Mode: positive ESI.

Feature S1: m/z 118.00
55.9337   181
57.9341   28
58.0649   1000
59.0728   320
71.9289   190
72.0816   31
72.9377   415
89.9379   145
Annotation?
Likely inorganic or metal-containing ion. (p = 0.80). Retention time: 3.3 min.

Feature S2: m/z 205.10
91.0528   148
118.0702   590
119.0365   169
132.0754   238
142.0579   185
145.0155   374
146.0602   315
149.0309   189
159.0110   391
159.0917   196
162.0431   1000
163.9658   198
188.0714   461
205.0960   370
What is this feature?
Likely inorganic or metal-containing ion. A better scan would help confirm this. (p = 0.78) The spectrum may be mixed. Retention time: 3.4 min.

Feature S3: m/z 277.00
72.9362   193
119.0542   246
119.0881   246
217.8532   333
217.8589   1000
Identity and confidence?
Likely inorganic or metal-containing ion. A better scan would help confirm this. (p = 0.78). Retention time: 3.4 min.

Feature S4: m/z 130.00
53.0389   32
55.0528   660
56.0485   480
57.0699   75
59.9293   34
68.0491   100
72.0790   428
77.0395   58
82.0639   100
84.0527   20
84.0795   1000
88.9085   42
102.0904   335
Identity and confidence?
Likely inorganic or metal-containing ion. A better scan would help confirm this. (p = 0.78). Retention time: 3.4 min.

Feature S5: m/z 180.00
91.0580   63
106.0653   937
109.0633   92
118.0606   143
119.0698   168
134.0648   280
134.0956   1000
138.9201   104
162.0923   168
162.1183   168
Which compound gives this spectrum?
Likely inorganic or metal-containing ion. A better scan would help confirm this. (p = 0.78). Retention time: 3.4 min.

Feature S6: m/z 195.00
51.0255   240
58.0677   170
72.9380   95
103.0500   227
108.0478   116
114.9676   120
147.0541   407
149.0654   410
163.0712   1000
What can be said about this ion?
Likely inorganic or metal-containing ion. A better scan would help confirm this. (p = 0.78). Retention time: 3.4 min.

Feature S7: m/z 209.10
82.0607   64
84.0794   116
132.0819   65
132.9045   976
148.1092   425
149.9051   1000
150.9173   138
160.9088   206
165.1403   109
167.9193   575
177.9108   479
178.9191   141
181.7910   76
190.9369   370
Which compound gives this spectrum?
Likely inorganic or metal-containing ion. A better scan would help confirm this. (p = 0.78). Retention time: 3.4 min.

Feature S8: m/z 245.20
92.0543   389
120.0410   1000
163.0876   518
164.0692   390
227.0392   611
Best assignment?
Likely inorganic or metal-containing ion. A better scan would help confirm this. (p = 0.78). Retention time: 3.4 min.

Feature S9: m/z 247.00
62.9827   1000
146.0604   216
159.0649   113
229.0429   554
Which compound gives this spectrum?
Likely inorganic or metal-containing ion. A better scan would help confirm this. (p = 0.78). Retention time: 3.4 min.

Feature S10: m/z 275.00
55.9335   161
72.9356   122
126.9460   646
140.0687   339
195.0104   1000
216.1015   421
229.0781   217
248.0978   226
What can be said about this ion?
Likely inorganic or metal-containing ion. A better scan would help confirm this. (p = 0.78). Retention time: 3.4 min.

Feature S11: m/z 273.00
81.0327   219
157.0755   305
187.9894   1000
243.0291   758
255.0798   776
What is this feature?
Likely inorganic or metal-containing ion. A better scan would help confirm this. (p = 0.78) The spectrum may be mixed. Retention time: 3.4 min.

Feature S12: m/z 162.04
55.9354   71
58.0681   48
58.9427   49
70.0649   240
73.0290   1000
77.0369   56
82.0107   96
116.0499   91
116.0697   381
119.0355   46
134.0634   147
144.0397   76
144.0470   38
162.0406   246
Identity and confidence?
Unassigned. The spectrum may be mixed. Retention time: 3.4 min.

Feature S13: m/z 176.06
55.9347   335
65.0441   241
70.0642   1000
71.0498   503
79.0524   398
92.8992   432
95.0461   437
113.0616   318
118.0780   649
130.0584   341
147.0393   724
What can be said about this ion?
Likely inorganic or metal-containing ion. A better scan would help confirm this. (p = 0.78). Retention time: 3.4 min.

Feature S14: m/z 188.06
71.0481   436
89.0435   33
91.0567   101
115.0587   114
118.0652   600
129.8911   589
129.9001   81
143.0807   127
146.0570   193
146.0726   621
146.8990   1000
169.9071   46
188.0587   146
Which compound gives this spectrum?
Likely inorganic or metal-containing ion. A better scan would help confirm this. (p = 0.78). Retention time: 3.4 min.

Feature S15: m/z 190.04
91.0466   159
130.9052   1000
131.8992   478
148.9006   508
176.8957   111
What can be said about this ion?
Likely inorganic or metal-containing ion. A better scan would help confirm this. (p = 0.78). Retention time: 3.4 min.

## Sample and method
Sample origin: Mus musculus
Mass spectrometer: ABI Sciex 5600 TripleTOF
Treatment: none (chow diet)
Genotype: Ahr heterozygous (Ahr+/-)
Material: serum
This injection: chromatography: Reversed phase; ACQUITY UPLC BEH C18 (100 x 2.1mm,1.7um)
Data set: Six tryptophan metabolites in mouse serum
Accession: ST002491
